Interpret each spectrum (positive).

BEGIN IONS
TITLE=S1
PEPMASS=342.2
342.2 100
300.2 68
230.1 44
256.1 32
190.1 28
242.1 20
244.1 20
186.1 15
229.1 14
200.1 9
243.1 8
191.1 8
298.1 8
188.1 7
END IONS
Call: Best ion formula, uncertain: C20H24NO4+. (p = 0.87). Eluted at 4.3 min.

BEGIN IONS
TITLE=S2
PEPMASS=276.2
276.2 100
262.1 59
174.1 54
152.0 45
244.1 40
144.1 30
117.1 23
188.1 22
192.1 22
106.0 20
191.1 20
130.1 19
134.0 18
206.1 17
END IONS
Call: Best ion formula, uncertain: C16H22NO3+. (p = 0.58). Eluted at 4.2 min.

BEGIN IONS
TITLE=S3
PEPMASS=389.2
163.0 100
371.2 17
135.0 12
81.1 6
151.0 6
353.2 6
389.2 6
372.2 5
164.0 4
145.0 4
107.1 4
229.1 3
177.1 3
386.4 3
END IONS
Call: Likely formula C23H32O5 ([M+H]+, ion C23H33O5+). (p = 0.88). Eluted at 3.3 min.
Possible structures for C23H32O5 [M+H]+ (probability): Mer-NF5003E, CC1CCC2C(C)(C)C(O)CCC2(C)C12Cc1c(O)cc(CO)c(C=O)c1O2: 0.08; Myrothecisin D, CC1CCC2C(=CCC(O)C2(C)C)C1(C)Cc1c(O)cc(CO)c(C=O)c1O: 0.06; something else: 0.86

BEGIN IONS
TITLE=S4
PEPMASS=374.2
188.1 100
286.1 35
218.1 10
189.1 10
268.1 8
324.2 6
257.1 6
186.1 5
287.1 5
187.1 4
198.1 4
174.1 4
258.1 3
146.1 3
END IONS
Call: [M+H]+ of C22H31NO4; best candidate, uncertain: Equisetin, CC=CC1C=CC2CC(C)CCC2C1(C)C(O)=C1C(=O)C(CO)N(C)C1=O. A better scan would help confirm this. (p = 0.60). Eluted at 4.2 min.
Possible structures for C22H31NO4 [M+H]+ (probability): Equisetin, CC=CC1C=CC2CC(C)CCC2C1(C)C(O)=C1C(=O)C(CO)N(C)C1=O: 0.60; Paecilosetin, CC=CC1C=CC2CC(C)CCC2C1(C)C(O)=C1C(=O)NC(C(C)O)C1=O: 0.08; something else: 0.32

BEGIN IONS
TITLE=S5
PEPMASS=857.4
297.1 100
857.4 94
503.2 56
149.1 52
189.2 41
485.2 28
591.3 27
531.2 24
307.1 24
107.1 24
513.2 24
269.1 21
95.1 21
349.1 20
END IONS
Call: Best ion formula, uncertain: C50H65O12+. (p = 0.71). Eluted at 3.7 min.

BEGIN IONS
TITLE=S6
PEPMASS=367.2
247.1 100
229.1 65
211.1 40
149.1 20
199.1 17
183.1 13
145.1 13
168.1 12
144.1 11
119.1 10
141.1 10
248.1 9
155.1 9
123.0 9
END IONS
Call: Likely formula C19H26O7 ([M+H]+, ion C19H27O7+). (p = 0.84). Eluted at 2.5 min.
Possible structures for C19H26O7 [M+H]+ (probability): inuchinenolide C, C=C1C(=O)OC2CC(C)C3C(OC(C)=O)CC(OC(C)=O)C3(C)C(O)C12: 0.20; C=C1C(=O)OC2CC(C)C3C(OC(C)=O)CC(O)C3(C)C(OC(C)=O)C12: 0.16; Diacetoxyscirpenol, CC(=O)OCC12CCC(C)=CC1OC1C(O)C(OC(C)=O)C2(C)C12CO2: 0.04; something else: 0.60

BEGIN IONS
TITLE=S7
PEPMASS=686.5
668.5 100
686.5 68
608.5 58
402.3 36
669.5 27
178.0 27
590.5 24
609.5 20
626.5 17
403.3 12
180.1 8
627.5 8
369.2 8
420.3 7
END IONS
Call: Best ion formula, uncertain: C41H68NO7+. (p = 0.63). Eluted at 5.4 min.

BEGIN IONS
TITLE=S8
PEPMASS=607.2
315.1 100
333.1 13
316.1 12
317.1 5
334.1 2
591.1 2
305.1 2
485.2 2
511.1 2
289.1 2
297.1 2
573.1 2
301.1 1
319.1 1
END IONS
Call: Best ion formula, uncertain: C30H32NaO12+. (p = 0.65). Eluted at 2.7 min.

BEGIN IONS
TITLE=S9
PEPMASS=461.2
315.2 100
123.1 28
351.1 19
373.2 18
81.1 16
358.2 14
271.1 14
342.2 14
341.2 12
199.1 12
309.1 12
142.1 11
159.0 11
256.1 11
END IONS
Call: Best ion formula, uncertain: C25H33O8+. (p = 0.58). Eluted at 3.9 min.

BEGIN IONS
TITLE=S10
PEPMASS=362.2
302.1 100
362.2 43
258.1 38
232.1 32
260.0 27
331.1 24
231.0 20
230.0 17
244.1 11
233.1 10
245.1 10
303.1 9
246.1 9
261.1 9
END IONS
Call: Best ion formula, uncertain: C20H25ClNO3+. (p = 0.58). Eluted at 3.5 min.

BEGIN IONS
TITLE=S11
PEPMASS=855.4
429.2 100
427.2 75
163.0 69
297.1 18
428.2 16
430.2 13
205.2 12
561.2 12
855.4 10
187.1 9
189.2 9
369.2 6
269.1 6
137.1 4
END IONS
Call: Tentatively schisandrin A, COc1cc2c(c(OC)c1OC)-c1c(cc(OC)c(OC)c1OC)CC(C)C(C)C2 or a related isomer (C24H32O6, [2M+Na]+). This ion alone may not settle the call. (p = 0.50). Eluted at 4.2 min.

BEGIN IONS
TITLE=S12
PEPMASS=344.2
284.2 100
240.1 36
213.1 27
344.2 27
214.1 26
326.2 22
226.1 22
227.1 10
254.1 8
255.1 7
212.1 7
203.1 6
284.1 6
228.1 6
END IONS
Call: Best ion formula, uncertain: C20H26NO4+. (p = 0.71). Eluted at 3.9 min.

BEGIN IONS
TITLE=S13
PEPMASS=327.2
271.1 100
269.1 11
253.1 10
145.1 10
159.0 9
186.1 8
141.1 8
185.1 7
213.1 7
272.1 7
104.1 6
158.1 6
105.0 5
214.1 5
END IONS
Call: Best ion formula, uncertain: C21H27O3+. (p = 0.69). Eluted at 4.7 min.

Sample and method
Instrument: Maxis II HD Bruker q-TOF
Study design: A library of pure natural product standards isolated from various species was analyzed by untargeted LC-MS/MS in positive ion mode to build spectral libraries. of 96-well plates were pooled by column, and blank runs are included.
Run type: standard
Study: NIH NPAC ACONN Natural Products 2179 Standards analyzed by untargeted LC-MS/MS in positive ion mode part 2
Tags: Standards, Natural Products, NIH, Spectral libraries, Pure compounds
